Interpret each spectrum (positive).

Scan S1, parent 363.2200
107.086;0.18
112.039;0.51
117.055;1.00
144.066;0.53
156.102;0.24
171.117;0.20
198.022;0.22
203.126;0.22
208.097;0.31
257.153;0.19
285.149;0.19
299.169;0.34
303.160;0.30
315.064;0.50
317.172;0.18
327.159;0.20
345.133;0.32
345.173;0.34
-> Low-mass fragments fit 171.117 C13H15+, 156.102 C8H14NO2+, 144.066 C6H10NO3+, 117.055 C5H9O3+, 112.039 C5H6NO2+, 107.086 C8H11+. Formula: undetermined. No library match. RT = 6.1 min

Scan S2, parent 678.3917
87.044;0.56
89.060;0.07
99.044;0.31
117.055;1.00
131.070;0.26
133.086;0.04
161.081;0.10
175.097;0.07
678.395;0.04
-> Tentatively COC(=O)CCOCCOCCOCCOCCOCCOCCOCCOCCOCCOCCOCCOCC(=O)OC or a related isomer (C29H56O16, [M+NH4]+). Likely class: Carboxylic acids and derivatives. RT = 6.3 min.
Fragment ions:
87.044 = C4H7O2+
89.060 = C4H9O2+
99.044 = C5H7O2+
117.055 = C5H9O3+
131.070 = C6H11O3+
161.081 = C7H13O4+
175.097 = C8H15O4+
678.395 = C29H60NO16+ precursor
Ranked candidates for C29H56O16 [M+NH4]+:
COC(=O)CCOCCOCCOCCOCCOCCOCCOCCOCCOCCOCCOCCOCC(=O)OC, p=0.37
COC(=O)CCOCCOCCOCCOCCOCCOCCOCCOCCOCCOCCOCCOCCC(=O)O, p=0.25
CC(=O)OCCOCCOCCOCCOCCOCCOCCOCCOCCOCCOCCOCCOCCC(=O)O, p=0.07
COC(=O)COCCOCCOCCOCCOCCOCCOCCOCCOCCOCCOCCOCCOC(C)=O, p=0.04
something else, p=0.27

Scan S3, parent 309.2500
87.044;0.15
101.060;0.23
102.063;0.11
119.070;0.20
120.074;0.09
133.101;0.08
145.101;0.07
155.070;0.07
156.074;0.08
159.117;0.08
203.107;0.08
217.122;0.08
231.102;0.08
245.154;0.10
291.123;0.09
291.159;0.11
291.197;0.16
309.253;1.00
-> Low-mass fragments fit 101.060 C5H9O2+, 87.044 C4H7O2+. Formula: undetermined. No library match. RT = 6.2 min

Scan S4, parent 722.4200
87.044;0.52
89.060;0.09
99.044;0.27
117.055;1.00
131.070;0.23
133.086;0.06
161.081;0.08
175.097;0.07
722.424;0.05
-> Tentatively COC(=O)CCOCCOCCOCCOCCOCCOCCOCCOCCOCCOCCOCCOCCOCC(=O)OC or a related isomer (C31H60O17, [M+NH4]+). RT = 6.4 min.
Fragment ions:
87.044 = C4H7O2+
89.060 = C4H9O2+
99.044 = C5H7O2+
117.055 = C5H9O3+
131.070 = C6H11O3+
133.086 = C6H13O3+
161.081 = C7H13O4+
175.097 = C8H15O4+
722.424 = C31H64NO17+ precursor
Ranked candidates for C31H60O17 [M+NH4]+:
COC(=O)CCOCCOCCOCCOCCOCCOCCOCCOCCOCCOCCOCCOCCOCC(=O)OC, p=0.28
COC(=O)CCOCCOCCOCCOCCOCCOCCOCCOCCOCCOCCOCCOCCOCCC(=O)O, p=0.22
something else, p=0.50

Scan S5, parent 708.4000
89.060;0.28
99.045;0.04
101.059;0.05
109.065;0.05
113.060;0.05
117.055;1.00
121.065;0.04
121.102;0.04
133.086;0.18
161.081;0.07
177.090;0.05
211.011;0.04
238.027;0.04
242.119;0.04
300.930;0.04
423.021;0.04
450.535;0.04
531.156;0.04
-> Tentatively COC(=O)COCCOCCOCCOCCOCCOCCOCCOCCOCCOCCOCCOCCOCC(=O)OC or a related isomer (C30H58O17, [M+NH4]+). RT = 6.1 min.
Fragment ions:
89.060 = C4H9O2+
101.059 = C5H9O2+
109.065 = C7H9O+
113.060 = C6H9O2+
117.055 = C5H9O3+
121.065 = C8H9O+
121.102 = C9H13+
133.086 = C6H13O3+
161.081 = C7H13O4+
242.119 = C15H16NO2+
Ranked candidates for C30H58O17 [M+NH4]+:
COC(=O)COCCOCCOCCOCCOCCOCCOCCOCCOCCOCCOCCOCCOCC(=O)OC, p=0.41
O=C(O)CCOCCOCCOCCOCCOCCOCCOCCOCCOCCOCCOCCOCCOCCC(=O)O, p=0.30
something else, p=0.29

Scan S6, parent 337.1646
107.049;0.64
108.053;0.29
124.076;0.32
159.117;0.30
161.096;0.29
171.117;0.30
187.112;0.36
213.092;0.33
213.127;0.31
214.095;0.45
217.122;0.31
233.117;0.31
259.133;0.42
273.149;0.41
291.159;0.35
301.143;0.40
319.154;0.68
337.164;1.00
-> Tentative composition C18H25O6+. RT = 6.3 min.
Fragment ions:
107.049 = C7H7O+
159.117 = C12H15+
161.096 = C11H13O+
171.117 = C13H15+
187.112 = C13H15O+
213.127 = C15H17O+
217.122 = C14H17O2+
233.117 = C14H17O3+
259.133 = C16H19O3+
273.149 = C17H21O3+
291.159 = C17H23O4+
301.143 = C18H21O4+
319.154 = C18H23O5+
337.164 = C18H25O6+ precursor

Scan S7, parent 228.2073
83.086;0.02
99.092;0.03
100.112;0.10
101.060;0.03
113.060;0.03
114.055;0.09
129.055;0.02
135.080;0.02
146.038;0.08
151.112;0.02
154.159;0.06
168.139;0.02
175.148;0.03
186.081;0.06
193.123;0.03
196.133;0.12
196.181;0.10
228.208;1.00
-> Tentative composition C12H26N3O+. This scan alone may not settle the call. RT = 6.4 min

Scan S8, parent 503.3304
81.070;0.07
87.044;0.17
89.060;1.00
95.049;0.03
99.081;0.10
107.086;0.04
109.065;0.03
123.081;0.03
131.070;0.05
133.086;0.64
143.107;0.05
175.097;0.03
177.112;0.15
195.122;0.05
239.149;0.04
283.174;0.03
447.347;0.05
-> Low-mass fragments fit 133.086 C6H13O3+, 99.081 C6H11O+, 89.060 C4H9O2+, 87.044 C4H7O2+, 81.070 C6H9+. Often a marker: 133.086 (polyethylene glycol unit), 89.060 (polyethylene glycol unit); isomers are possible. Formula: undetermined. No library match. RT = 6.3 min

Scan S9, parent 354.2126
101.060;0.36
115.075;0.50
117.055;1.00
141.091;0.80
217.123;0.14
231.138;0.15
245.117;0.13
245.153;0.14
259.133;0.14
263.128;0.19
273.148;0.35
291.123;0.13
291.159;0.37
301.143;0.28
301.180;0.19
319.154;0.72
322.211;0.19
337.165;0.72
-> Tentative composition C15H32NO8+. This scan alone may not settle the call. Much of the strong signal is not assigned to this ion. RT = 6.3 min

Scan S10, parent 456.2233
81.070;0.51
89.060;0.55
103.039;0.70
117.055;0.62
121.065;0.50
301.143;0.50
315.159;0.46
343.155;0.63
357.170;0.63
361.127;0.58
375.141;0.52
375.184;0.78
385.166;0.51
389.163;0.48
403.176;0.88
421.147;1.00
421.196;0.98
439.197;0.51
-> The ion is C22H34NO9+. RT = 6.1 min.
Fragment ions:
81.070 = C6H9+
89.060 = C4H9O2+
103.039 = C4H7O3+
117.055 = C5H9O3+
121.065 = C8H9O+
315.159 = C19H23O4+
343.155 = C20H23O5+
357.170 = C21H25O5+
385.166 = C22H25O6+
403.176 = C22H27O7+
439.197 = C22H31O9+

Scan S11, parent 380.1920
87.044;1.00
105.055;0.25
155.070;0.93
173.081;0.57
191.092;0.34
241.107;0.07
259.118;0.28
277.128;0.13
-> [M+NH4]+ of C16H26O9, probably CC(O)CC(=O)OC(C)CC(=O)OC(C)CC(=O)OC(C)CC(=O)O. RT = 6.2 min.
Fragment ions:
87.044 = C4H7O2+
105.055 = C4H9O3+
155.070 = C8H11O3+
173.081 = C8H13O4+
191.092 = C8H15O5+
259.118 = C12H19O6+
277.128 = C12H21O7+
Ranked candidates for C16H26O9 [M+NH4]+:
CC(O)CC(=O)OC(C)CC(=O)OC(C)CC(=O)OC(C)CC(=O)O, p=0.71
something else, p=0.29

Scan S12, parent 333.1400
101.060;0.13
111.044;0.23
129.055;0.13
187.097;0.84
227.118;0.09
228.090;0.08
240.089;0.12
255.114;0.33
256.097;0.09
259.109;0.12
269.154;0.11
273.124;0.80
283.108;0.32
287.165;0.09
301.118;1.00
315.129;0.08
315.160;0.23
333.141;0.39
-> Low-mass fragments fit 129.055 C6H9O3+, 111.044 C6H7O2+, 101.060 C5H9O2+. Formula: undetermined. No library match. RT = 6.1 min

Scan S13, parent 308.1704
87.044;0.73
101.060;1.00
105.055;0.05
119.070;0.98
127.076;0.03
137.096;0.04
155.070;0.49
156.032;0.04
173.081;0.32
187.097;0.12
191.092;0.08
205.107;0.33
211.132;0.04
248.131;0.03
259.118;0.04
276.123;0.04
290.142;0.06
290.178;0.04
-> Tentatively COC(=O)CC(C)OC(=O)CC(C)OC(=O)CC(C)O (C13H22O7, [M+NH4]+). Likely class: Carboxylic acids and derivatives. RT = 6.2 min.
Fragment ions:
87.044 = C4H7O2+
101.060 = C5H9O2+
105.055 = C4H9O3+
119.070 = C5H11O3+
137.096 = C9H13O+
155.070 = C8H11O3+
173.081 = C8H13O4+
187.097 = C9H15O4+
191.092 = C8H15O5+
205.107 = C9H17O5+
259.118 = C12H19O6+
Ranked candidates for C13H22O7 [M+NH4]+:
COC(=O)CC(C)OC(=O)CC(C)OC(=O)CC(C)O, p=0.51
something else, p=0.49

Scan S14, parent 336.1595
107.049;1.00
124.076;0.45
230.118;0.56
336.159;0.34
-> Tentatively 2-[[bis[(2-hydroxyphenyl)methyl]amino]methyl]phenol, Oc1ccccc1CN(Cc1ccccc1O)Cc1ccccc1O or a related isomer (C21H21NO3, [M+H]+). RT = 6.4 min.
Fragment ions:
107.049 = C7H7O+
124.076 = C7H10NO+
230.118 = C14H16NO2+
336.159 = C21H22NO3+ precursor
Ranked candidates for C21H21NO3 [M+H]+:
2-[[bis[(2-hydroxyphenyl)methyl]amino]methyl]phenol, Oc1ccccc1CN(Cc1ccccc1O)Cc1ccccc1O, p=0.29
something else, p=0.71

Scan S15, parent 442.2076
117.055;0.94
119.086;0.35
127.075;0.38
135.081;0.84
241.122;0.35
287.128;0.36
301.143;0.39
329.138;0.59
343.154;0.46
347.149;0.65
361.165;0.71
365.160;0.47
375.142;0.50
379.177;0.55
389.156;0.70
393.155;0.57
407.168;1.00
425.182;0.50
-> Ion C21H32NO9+, likely [M+NH4]+ of C21H28O9; structure open. RT = 6.4 min.
Fragment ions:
117.055 = C5H9O3+
119.086 = C9H11+
127.075 = C7H11O2+
135.081 = C9H11O+
241.122 = C16H17O2+
301.143 = C18H21O4+
329.138 = C19H21O5+
343.154 = C20H23O5+
347.149 = C19H23O6+
361.165 = C20H25O6+
365.160 = C19H25O7+
393.155 = C20H25O8+

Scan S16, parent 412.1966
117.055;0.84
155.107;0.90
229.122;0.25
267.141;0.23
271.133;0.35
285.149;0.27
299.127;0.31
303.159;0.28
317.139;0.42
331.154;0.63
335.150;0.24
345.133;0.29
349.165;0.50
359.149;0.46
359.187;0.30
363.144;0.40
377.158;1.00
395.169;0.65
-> Ion C20H30NO8+, likely [M+NH4]+ of C20H26O8; structure open. RT = 6.4 min.
Fragment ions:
117.055 = C5H9O3+
155.107 = C9H15O2+
229.122 = C15H17O2+
271.133 = C17H19O3+
285.149 = C18H21O3+
299.127 = C18H19O4+
303.159 = C18H23O4+
317.139 = C18H21O5+
331.154 = C19H23O5+
335.150 = C18H23O6+
345.133 = C19H21O6+
349.165 = C19H25O6+
359.149 = C20H23O6+
363.144 = C19H23O7+

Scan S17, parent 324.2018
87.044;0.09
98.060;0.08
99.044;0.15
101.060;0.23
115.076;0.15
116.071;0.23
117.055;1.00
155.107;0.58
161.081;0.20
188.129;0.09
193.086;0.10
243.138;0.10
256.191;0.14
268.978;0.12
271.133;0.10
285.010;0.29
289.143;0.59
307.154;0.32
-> The ion is C14H30NO7+. This scan alone may not settle the call. RT = 6.2 min.
Fragment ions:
87.044 = C4H7O2+
99.044 = C5H7O2+
101.060 = C5H9O2+
115.076 = C6H11O2+
117.055 = C5H9O3+
155.107 = C9H15O2+
161.081 = C7H13O4+
188.129 = C9H18NO3+
193.086 = C11H13O3+

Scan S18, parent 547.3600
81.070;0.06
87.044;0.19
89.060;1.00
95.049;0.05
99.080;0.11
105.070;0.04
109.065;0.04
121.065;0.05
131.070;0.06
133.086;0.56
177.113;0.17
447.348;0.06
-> Low-mass fragments fit 133.086 C6H13O3+, 131.070 C6H11O3+, 99.080 C6H11O+, 89.060 C4H9O2+, 87.044 C4H7O2+, 81.070 C6H9+. Often a marker: 133.086 (polyethylene glycol unit), 89.060 (polyethylene glycol unit); isomers are possible. Formula candidates: C30H52NaO7+ 0.12. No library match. RT = 6.4 min

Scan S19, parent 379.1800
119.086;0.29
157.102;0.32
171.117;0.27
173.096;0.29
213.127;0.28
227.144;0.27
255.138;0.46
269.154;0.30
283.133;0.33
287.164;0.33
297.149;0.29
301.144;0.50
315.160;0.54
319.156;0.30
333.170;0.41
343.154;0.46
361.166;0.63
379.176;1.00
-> Probably not a sample metabolite as such: calcium adduct ion, CaC16H34NO4Cl+. RT = 6.2 min

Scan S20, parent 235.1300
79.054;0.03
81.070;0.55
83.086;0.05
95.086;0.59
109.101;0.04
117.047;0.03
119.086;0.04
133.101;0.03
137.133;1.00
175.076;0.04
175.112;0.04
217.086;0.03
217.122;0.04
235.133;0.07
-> Tentative composition C12H20NaO3+. This spectrum alone may not be enough to confirm it. RT = 6.4 min.
Fragment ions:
81.070 = C6H9+
83.086 = C6H11+
95.086 = C7H11+
109.101 = C8H13+
137.133 = C10H17+
175.112 = C12H15O+
235.133 = C12H20NaO3+ precursor

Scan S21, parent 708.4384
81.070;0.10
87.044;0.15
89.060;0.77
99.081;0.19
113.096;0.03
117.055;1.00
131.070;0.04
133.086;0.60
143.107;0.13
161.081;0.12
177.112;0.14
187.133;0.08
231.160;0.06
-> Tentative composition C31H66NO16+. RT = 6.4 min.
Fragment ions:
81.070 = C6H9+
87.044 = C4H7O2+
89.060 = C4H9O2+
99.081 = C6H11O+
117.055 = C5H9O3+
131.070 = C6H11O3+
133.086 = C6H13O3+
143.107 = C8H15O2+
161.081 = C7H13O4+
177.112 = C8H17O4+
187.133 = C10H19O3+
231.160 = C12H23O4+

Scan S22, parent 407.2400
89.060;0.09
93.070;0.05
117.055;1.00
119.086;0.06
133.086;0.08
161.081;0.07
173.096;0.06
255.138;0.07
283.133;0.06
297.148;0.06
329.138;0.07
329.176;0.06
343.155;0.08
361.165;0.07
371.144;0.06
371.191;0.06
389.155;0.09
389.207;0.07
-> Low-mass fragments fit 161.081 C7H13O4+, 133.086 C6H13O3+, 119.086 C9H11+, 117.055 C5H9O3+, 93.070 C7H9+, 89.060 C4H9O2+. Formula: undetermined. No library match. RT = 6.3 min

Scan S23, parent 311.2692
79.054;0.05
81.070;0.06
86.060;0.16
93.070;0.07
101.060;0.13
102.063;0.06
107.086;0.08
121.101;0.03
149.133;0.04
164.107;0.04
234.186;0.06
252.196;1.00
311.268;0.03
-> The ion is C18H35N2O2+. This scan alone may not settle the call. RT = 6.1 min.
Fragment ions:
79.054 = C6H7+
81.070 = C6H9+
86.060 = C4H8NO+
93.070 = C7H9+
101.060 = C5H9O2+
107.086 = C8H11+
234.186 = C15H24NO+
252.196 = C15H26NO2+
311.268 = C18H35N2O2+ precursor

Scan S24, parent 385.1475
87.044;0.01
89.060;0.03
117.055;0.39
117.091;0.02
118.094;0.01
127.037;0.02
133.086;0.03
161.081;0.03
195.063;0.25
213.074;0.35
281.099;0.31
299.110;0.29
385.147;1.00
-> Tentatively CC(O)CC(=O)OC(C)CC(=O)OC(C)CC(=O)OC(C)CC(=O)O (C16H26O9, [M+Na]+). RT = 6.2 min.
Fragment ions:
89.060 = C4H9O2+
117.055 = C5H9O3+
117.091 = C6H13O2+
127.037 = C4H8NaO3+
133.086 = C6H13O3+
161.081 = C7H13O4+
195.063 = C8H12NaO4+
213.074 = C8H14NaO5+
281.099 = C12H18NaO6+
299.110 = C12H20NaO7+
385.147 = C16H26NaO9+ precursor
Ranked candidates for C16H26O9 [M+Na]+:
CC(O)CC(=O)OC(C)CC(=O)OC(C)CC(=O)OC(C)CC(=O)O, p=0.56
something else, p=0.44

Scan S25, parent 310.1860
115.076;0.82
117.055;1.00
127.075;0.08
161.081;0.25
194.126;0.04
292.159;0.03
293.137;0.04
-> Ion C13H28NO7+, likely [M+NH4]+ of C13H24O7; structure open. RT = 6.4 min.
Fragment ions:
115.076 = C6H11O2+
117.055 = C5H9O3+
127.075 = C7H11O2+
161.081 = C7H13O4+

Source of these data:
Source given for the study: environmental samples
MS platform: Q Exactive
Run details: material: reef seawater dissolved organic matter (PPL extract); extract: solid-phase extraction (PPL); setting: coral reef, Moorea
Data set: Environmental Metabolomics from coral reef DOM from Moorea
